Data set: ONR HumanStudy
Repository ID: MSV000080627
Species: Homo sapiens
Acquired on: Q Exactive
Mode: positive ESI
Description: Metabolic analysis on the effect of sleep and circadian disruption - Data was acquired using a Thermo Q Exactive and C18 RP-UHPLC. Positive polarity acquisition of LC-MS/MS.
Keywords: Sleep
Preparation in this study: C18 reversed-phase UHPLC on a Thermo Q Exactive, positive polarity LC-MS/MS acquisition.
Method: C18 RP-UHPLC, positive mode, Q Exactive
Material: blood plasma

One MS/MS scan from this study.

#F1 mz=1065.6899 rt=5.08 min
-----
- 184.0734, 100%
- 104.1069, 40% C5H14NO+
- 86.0964, 15% C5H12N+
- 146.9818, 8% C2H5NaO4P+
- 496.3399, 5%
- 185.0770, 5%
- 570.3546, 4%
- 60.0812, 3%
- 125.0000, 3%
- 571.3574, 2%
- 520.3514, 2%
-----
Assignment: Likely the lipid LPC 18:1 (C26H52NO7P, [2M+Na]+). This ion alone may not settle the call.
